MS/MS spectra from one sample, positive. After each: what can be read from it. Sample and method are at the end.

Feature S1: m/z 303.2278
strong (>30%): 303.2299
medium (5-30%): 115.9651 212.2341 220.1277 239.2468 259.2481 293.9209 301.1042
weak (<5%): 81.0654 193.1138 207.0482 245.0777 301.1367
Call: Composition C18H32NaO2+; not identified further. Another ion of the same compound would help confirm this. It comes off at 427 s.

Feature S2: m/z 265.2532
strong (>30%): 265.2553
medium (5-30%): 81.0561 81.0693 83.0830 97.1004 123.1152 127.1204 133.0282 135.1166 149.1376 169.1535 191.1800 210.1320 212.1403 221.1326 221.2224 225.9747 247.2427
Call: Precursor loses H2O to 247.2427. By mass alone: 135.1166 C10H15+, 97.1004 C7H13+, 81.0693 C6H9+. Formula: undetermined. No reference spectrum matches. It comes off at 411 s.

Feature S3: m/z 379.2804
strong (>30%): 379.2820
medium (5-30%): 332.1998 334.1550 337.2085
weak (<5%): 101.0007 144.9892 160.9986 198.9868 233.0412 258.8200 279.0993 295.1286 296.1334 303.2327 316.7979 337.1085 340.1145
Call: Composition C21H40NaO4+; not identified further. Another ion of the same compound would help confirm this. It comes off at 427 s.

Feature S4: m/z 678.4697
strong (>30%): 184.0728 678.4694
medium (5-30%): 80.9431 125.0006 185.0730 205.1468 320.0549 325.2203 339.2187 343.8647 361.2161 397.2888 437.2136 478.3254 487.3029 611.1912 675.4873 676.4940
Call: Tentative composition C35H69NO9P+. It comes off at 437 s.
Peaks: 678.4694 = precursor | 487.3029 = C22H48O9P+ | 478.3254 = C24H49NO6P+ | 361.2161 = C25H29O2+ | 184.0728 = C5H15NO4P+

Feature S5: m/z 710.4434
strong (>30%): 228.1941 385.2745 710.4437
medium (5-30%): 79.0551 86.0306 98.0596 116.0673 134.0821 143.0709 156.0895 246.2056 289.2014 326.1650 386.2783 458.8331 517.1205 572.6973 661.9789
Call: Formula: undetermined. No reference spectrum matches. It comes off at 399 s.

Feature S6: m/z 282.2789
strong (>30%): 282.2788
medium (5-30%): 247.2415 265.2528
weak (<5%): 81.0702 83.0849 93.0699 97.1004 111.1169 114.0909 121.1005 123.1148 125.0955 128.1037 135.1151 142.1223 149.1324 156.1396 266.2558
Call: A weak lead: FA 18:1 amide, C18H35NO, [M+H]+. It comes off at 406 s.
Peaks: 282.2788 = precursor | 265.2528 = C18H33O+ (NH3 lost) | 247.2415 = C18H31+ (H2O + NH3 lost) | 149.1324 = C11H17+ | 142.1223 = C8H16NO+ | 135.1151 = C10H15+ | 125.0955 = C8H13O+ | 121.1005 = C9H13+ | 114.0909 = C6H12NO+ | 111.1169 = C8H15+ | 97.1004 = C7H13+ | 93.0699 = C7H9+ | 83.0849 = C6H11+ | 81.0702 = C6H9+

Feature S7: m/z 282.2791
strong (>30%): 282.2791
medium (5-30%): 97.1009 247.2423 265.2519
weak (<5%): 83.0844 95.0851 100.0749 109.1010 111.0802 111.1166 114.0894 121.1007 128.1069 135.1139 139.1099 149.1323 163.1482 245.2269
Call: Ion C18H36NO+, likely [M+H]+ of C18H35NO; structure open. It comes off at 424 s.
Peaks: 282.2791 = precursor | 265.2519 = C18H33O+ (NH3 lost) | 247.2423 = C18H31+ (H2O + NH3 lost) | 149.1323 = C11H17+ | 139.1099 = C9H15O+ | 128.1069 = C7H14NO+ | 121.1007 = C9H13+ | 111.1166 = C8H15+ | 111.0802 = C7H11O+ | 109.1010 = C8H13+ | 100.0749 = C5H10NO+ | 97.1009 = C7H13+ | 95.0851 = C7H11+ | 83.0844 = C6H11+

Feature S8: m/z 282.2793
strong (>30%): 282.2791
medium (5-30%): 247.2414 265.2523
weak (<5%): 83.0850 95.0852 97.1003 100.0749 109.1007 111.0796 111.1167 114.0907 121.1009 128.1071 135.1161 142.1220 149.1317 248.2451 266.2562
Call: A weak lead: FA 18:1 amide, C18H35NO, [M+H]+. It comes off at 410 s.
Peaks: 282.2791 = precursor | 265.2523 = C18H33O+ (NH3 lost) | 247.2414 = C18H31+ (H2O + NH3 lost) | 149.1317 = C11H17+ | 142.1220 = C8H16NO+ | 135.1161 = C10H15+ | 128.1071 = C7H14NO+ | 121.1009 = C9H13+ | 114.0907 = C6H12NO+ | 111.1167 = C8H15+ | 111.0796 = C7H11O+ | 109.1007 = C8H13+ | 100.0749 = C5H10NO+ | 97.1003 = C7H13+ | 95.0852 = C7H11+ | 83.0850 = C6H11+

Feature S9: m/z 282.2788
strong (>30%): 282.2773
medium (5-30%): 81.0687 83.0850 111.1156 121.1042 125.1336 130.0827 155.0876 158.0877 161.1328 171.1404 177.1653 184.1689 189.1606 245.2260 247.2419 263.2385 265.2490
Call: Tentative composition C18H36NO+. It comes off at 436 s.

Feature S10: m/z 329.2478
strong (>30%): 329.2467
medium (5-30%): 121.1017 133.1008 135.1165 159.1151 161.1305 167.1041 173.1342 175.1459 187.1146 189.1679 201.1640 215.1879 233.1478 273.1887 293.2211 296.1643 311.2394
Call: Composition C22H33O2+; not identified further. It comes off at 411 s.

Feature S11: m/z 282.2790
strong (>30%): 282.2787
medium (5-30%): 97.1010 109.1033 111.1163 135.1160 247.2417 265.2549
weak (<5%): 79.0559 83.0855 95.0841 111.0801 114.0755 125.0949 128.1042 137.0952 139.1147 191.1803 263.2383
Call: Composition C18H36NO+; not identified further. It comes off at 429 s.

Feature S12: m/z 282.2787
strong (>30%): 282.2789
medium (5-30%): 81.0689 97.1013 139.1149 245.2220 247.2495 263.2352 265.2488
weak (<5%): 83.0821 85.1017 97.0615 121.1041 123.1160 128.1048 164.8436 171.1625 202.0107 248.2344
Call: Composition C18H36NO+; not identified further. It comes off at 433 s.

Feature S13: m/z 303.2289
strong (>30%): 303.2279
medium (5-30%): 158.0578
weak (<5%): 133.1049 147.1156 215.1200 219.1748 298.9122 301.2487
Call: Composition C18H32NaO2+; not identified further. Another ion of the same compound would help confirm this. It comes off at 426 s.

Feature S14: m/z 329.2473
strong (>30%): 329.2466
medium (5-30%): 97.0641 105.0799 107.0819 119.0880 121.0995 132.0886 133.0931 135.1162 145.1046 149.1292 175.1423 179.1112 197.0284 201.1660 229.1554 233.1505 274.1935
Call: Composition C22H33O2+; not identified further. It comes off at 412 s.

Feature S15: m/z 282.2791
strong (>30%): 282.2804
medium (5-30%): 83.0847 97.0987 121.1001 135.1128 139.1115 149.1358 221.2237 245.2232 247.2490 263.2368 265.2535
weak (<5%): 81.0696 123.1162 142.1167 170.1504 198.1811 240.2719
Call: By mass alone: 123.1162 C9H15+, 83.0847 C6H11+, 81.0696 C6H9+. Formula: undetermined. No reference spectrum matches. It comes off at 432 s.

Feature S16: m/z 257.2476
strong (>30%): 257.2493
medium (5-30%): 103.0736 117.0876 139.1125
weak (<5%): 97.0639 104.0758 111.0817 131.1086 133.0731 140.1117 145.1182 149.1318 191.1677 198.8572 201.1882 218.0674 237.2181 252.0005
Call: Formula: undetermined. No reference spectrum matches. It comes off at 459 s.

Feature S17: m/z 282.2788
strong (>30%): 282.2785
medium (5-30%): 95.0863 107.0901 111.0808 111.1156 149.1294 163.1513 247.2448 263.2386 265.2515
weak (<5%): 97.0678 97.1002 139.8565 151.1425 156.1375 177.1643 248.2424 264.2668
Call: Composition C18H36NO+; not identified further. It comes off at 431 s.

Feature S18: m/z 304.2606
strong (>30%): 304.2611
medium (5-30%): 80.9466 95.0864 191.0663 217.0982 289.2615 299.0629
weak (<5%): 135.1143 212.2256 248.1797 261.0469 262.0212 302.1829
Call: Composition C18H35NNaO+; not identified further. Another ion of the same compound would help confirm this. It comes off at 407 s.

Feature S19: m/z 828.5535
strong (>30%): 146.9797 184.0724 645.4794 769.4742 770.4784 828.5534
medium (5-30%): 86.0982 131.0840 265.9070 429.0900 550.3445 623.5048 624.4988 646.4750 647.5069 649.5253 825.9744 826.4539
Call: A weak lead: PC 40:9, C48H78NO8P, [M+H]+. It comes off at 459 s.
Peaks: 828.5534 = precursor | 769.4742 = C45H70O8P+ (C3H9N lost) | 624.4988 = C40H66NO4+ | 184.0724 = C5H15NO4P+ | 131.0840 = C10H11+

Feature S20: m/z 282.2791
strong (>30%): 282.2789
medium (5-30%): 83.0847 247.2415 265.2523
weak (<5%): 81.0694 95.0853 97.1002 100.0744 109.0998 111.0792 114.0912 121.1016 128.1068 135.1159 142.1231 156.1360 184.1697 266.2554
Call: A weak lead: FA 18:1 amide, C18H35NO, [M+H]+. It comes off at 418 s.
Peaks: 282.2789 = precursor | 265.2523 = C18H33O+ (NH3 lost) | 247.2415 = C18H31+ (H2O + NH3 lost) | 184.1697 = C11H22NO+ (C7H14 lost) | 142.1231 = C8H16NO+ | 135.1159 = C10H15+ | 128.1068 = C7H14NO+ | 121.1016 = C9H13+ | 114.0912 = C6H12NO+ | 111.0792 = C7H11O+ | 109.0998 = C8H13+ | 100.0744 = C5H10NO+ | 97.1002 = C7H13+ | 95.0853 = C7H11+ | 83.0847 = C6H11+ | 81.0694 = C6H9+

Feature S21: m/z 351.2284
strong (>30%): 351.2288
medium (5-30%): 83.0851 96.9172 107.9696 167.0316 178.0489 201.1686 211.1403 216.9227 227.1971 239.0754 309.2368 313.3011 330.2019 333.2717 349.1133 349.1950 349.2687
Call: Composition C22H32NaO2+; not identified further. Another ion of the same compound would help confirm this. It comes off at 413 s.

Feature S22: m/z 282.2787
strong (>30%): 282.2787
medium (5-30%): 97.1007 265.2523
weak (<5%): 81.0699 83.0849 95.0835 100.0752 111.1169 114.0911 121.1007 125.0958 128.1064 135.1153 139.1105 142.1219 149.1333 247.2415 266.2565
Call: A weak lead: FA 18:1 amide, C18H35NO, [M+H]+. It comes off at 419 s.
Peaks: 282.2787 = precursor | 265.2523 = C18H33O+ (NH3 lost) | 247.2415 = C18H31+ (H2O + NH3 lost) | 142.1219 = C8H16NO+ | 139.1105 = C9H15O+ | 135.1153 = C10H15+ | 128.1064 = C7H14NO+ | 125.0958 = C8H13O+ | 121.1007 = C9H13+ | 114.0911 = C6H12NO+ | 111.1169 = C8H15+ | 100.0752 = C5H10NO+ | 97.1007 = C7H13+ | 83.0849 = C6H11+ | 81.0699 = C6H9+

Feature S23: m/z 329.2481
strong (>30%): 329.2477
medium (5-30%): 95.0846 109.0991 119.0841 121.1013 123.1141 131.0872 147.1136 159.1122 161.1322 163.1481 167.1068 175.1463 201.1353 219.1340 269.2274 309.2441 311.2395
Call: Composition C22H33O2+; not identified further. It comes off at 410 s.

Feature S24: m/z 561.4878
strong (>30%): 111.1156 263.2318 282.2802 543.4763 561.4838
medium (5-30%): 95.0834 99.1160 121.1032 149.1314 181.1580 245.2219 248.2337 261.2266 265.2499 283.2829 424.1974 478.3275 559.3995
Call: Tentative composition C36H65O4+. Some main peaks are unassigned, so the spectrum may be mixed. It comes off at 425 s.

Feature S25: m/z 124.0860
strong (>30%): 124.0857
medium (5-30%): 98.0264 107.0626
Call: Tentative composition C6H10N3+. This scan alone may not settle the call. It comes off at 422 s.

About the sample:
Source: Mus musculus
MS platform: maXis
Sample metadata: health: autism spectrum disorder model
Study: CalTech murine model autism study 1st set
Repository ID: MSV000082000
